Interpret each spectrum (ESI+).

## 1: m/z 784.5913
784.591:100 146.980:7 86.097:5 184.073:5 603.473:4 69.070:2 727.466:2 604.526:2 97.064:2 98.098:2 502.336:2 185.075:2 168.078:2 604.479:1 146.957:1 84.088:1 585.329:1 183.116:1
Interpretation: Mass differences fit C6H12O6 to 604.526. Small ions: 86.097 C5H12N+, 69.070 C5H9+. Observed at 10.6 min.

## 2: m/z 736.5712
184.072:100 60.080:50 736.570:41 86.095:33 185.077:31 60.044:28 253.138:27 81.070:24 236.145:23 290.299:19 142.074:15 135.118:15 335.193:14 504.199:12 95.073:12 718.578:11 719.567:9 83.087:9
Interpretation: Small ions: 135.118 C10H15+, 81.070 C6H9+, 60.080 C3H10N+, 60.044 C2H6NO+. Observed at 10.6 min.

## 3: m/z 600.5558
60.044:100[C2H6NO+] 57.070:35[C4H9+] 282.280:27[C18H36NO+] 84.089:16 55.055:13[C4H7+] 67.055:11[C5H7+] 134.095:10[C9H12N+] 61.047:9 95.086:9[C7H11+] 254.306:7 265.271:6 83.086:6[C6H11+] 72.089:5 254.281:5 86.058:3
Interpretation: Tentatively the lipid Cer 36:0;O4 (C36H73NO5, [M+H]+). Observed at 10.5 min.

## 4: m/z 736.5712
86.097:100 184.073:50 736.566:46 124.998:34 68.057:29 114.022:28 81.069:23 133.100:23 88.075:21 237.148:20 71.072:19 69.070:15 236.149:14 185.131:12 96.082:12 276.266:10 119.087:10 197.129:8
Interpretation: Small ions: 133.100 C10H13+, 88.075 C4H10NO+, 86.097 C5H12N+, 69.070 C5H9+. Observed at 10.5 min.

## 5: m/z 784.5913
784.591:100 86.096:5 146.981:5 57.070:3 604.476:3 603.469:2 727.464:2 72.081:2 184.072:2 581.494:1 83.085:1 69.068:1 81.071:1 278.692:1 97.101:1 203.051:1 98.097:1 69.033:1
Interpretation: Small ions: 98.097 C6H12N+, 97.101 C7H13+, 86.096 C5H12N+, 83.085 C6H11+, 72.081 C4H10N+, 57.070 C4H9+. Observed at 10.5 min.

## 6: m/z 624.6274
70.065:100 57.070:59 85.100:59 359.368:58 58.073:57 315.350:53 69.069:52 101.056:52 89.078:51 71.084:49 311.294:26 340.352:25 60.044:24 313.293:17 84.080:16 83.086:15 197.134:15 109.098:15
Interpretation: The ion is C40H82NO3+. A better scan would help confirm this. Observed at 10.5 min.

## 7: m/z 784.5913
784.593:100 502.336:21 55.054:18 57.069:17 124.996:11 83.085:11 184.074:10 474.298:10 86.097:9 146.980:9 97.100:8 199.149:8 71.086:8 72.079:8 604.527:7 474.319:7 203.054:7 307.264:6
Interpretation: Mass differences fit C6H12O6 to 604.527. Small ions: 97.100 C7H13+, 86.097 C5H12N+, 83.085 C6H11+, 71.086 C5H11+, 57.069 C4H9+, 55.054 C4H7+. Observed at 10.6 min.

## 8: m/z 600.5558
60.045:100 71.086:37[C5H11+] 145.101:36[C11H13+] 55.054:30[C4H7+] 57.070:30[C4H9+] 79.053:27 87.063:24 155.086:23[C12H11+] 81.070:19[C6H9+] 161.129:19 83.050:19 301.287:18 85.100:16[C6H13+] 111.118:14 226.253:14[C15H32N+] 264.269:13[C18H34N+] 97.100:12 254.288:6
Interpretation: Ion formula probably C36H74NO5+. Observed at 10.5 min.

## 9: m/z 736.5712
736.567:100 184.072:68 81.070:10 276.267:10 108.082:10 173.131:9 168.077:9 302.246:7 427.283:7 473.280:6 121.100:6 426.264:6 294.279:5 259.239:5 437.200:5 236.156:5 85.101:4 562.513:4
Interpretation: Small ions: 85.101 C6H13+, 81.070 C6H9+. Observed at 10.6 min.

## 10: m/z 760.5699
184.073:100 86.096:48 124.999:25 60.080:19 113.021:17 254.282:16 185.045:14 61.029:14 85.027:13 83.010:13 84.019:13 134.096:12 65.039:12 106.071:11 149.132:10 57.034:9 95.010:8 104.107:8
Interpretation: Small ions: 149.132 C11H17+, 134.096 C9H12N+, 104.107 C5H14NO+, 86.096 C5H12N+, 65.039 C5H5+, 61.029 C2H5O2+, 60.080 C3H10N+. Observed at 10.5 min.

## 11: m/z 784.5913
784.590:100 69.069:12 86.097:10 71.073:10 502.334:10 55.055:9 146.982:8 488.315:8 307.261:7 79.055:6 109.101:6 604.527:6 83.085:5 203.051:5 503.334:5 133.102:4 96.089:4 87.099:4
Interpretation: Mass differences fit C6H12O6 to 604.527. Small ions: 109.101 C8H13+, 86.097 C5H12N+, 83.085 C6H11+, 79.055 C6H7+, 69.069 C5H9+, 55.055 C4H7+. Possible markers: 86.097 (leucine or isoleucine immonium). Observed at 10.5 min.

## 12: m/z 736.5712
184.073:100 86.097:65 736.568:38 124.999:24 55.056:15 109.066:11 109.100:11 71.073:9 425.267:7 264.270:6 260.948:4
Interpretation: Formula candidates: C41H79NNaO8+ (score 0.08, explains 67%). Small ions: 109.066 C7H9O+, 86.097 C5H12N+. Observed at 10.6 min.

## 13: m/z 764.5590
184.073:100 86.097:50[C5H12N+] 124.999:14[C2H6O4P+] 60.081:10[C3H10N+] 55.053:8 71.072:7 104.108:5 255.251:5 409.234:5[C19H38O7P+] 146.983:4 257.268:4 185.079:3
Interpretation: Likely the lipid PC O-36:6 (C44H78NO7P, [M+H]+). Observed at 10.5 min.

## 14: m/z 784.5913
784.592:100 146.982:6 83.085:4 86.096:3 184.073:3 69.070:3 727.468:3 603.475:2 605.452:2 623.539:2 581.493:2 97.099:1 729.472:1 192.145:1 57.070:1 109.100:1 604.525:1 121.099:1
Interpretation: Mass differences fit C6H12O6 to 604.525. Small ions: 86.096 C5H12N+, 83.085 C6H11+, 69.070 C5H9+, 57.070 C4H9+. Observed at 10.5 min.

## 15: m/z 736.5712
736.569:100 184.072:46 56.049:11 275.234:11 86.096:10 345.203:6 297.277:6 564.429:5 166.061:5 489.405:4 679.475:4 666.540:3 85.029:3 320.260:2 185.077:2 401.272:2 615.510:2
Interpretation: Small ions: 86.096 C5H12N+, 85.029 C4H5O2+, 56.049 C3H6N+. Observed at 10.6 min.

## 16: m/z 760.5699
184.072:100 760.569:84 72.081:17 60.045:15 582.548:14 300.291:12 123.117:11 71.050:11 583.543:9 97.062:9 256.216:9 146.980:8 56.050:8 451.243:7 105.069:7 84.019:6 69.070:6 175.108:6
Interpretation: Small ions: 123.117 C9H15+, 72.081 C4H10N+, 71.050 C4H7O+, 69.070 C5H9+, 60.045 C2H6NO+, 56.050 C3H6N+. Observed at 10.5 min.

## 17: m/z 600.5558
582.544:100[C36H72NO4+] 300.289:29[C18H38NO2+] 583.548:24 600.559:24[C36H74NO5+ (precursor)] 95.047:19 254.247:15[C16H32NO+] 264.266:14 250.249:14 255.214:12 265.250:12 137.094:12 270.287:10 282.282:10 584.548:6 60.044:6[C2H6NO+] 268.262:5 255.249:4 547.530:4
Interpretation: Likely the lipid Cer 36:0;O4 (C36H73NO5, [M+H]+). Observed at 10.5 min.

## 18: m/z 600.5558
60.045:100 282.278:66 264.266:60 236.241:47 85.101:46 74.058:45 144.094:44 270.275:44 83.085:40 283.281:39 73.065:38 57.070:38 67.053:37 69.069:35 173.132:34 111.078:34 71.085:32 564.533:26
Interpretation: Tentatively the lipid Cer 36:0;O4 (C36H73NO5, [M+H]+). Observed at 10.5 min.

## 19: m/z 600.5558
582.544:100[C36H72NO4+] 583.550:83 252.265:28 300.287:26 286.271:24 264.270:21 237.221:21[C16H29O+] 282.277:19 273.221:13[C19H29O+] 584.547:13 243.206:12 583.406:12 265.254:11 283.283:10 296.297:9 60.044:8[C2H6NO+] 149.096:8[C10H13O+] 535.527:8
Interpretation: Tentatively the lipid Cer 36:0;O4 (C36H73NO5, [M+H]+). Observed at 10.5 min.

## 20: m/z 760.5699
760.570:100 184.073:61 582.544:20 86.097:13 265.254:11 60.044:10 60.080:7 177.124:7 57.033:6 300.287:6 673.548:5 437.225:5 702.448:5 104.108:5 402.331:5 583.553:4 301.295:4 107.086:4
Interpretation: Small ions: 107.086 C8H11+, 104.108 C5H14NO+, 86.097 C5H12N+, 60.044 C2H6NO+, 57.033 C3H5O+. Observed at 10.5 min.

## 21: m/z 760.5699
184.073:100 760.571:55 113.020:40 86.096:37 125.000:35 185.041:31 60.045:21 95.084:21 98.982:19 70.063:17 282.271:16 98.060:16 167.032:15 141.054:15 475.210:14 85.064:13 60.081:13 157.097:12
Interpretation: Small ions: 157.097 C7H13N2O2+, 86.096 C5H12N+, 60.081 C3H10N+, 60.045 C2H6NO+. Observed at 10.5 min.

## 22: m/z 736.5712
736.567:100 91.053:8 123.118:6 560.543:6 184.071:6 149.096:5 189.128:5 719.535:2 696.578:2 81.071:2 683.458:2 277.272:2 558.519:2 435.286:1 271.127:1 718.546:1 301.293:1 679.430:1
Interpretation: Small ions: 149.096 C10H13O+, 91.053 C7H7+. Possible markers: 91.053 (benzyl or tropylium). Observed at 10.6 min.

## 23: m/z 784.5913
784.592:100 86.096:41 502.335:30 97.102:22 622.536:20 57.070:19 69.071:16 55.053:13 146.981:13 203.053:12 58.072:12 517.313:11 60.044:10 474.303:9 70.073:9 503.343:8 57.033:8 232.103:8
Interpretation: Mass differences fit C6H10O5 to 622.536. Small ions: 97.102 C7H13+, 86.096 C5H12N+, 69.071 C5H9+, 60.044 C2H6NO+, 57.070 C4H9+, 55.053 C4H7+. Possible markers: 86.096 (leucine or isoleucine immonium). Observed at 10.5 min.

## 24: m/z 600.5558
60.044:100[C2H6NO+] 250.255:22 85.100:19[C6H13+] 282.279:16[C18H36NO+] 83.085:14[C6H11+] 264.267:11[C18H34N+] 236.236:11[C16H30N+] 96.089:11 61.047:10 265.272:9 81.068:9 173.132:9[C13H17+] 265.252:9[C18H33O+] 96.042:9 72.089:8 70.065:8[C4H8N+] 163.110:8 208.207:7[C14H26N+]
Interpretation: Ion formula probably C36H74NO5+. Observed at 10.5 min.

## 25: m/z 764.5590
184.073:100 86.096:36[C5H12N+] 125.000:27[C2H6O4P+] 60.080:15[C3H10N+] 186.077:7 121.103:3
Interpretation: Likely the lipid PC O-36:6 (C44H78NO7P, [M+H]+). Observed at 10.5 min.

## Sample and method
Sample origin: Tunicata
Mass spectrometer: 6545 Q-TOF LC/MS
Preparation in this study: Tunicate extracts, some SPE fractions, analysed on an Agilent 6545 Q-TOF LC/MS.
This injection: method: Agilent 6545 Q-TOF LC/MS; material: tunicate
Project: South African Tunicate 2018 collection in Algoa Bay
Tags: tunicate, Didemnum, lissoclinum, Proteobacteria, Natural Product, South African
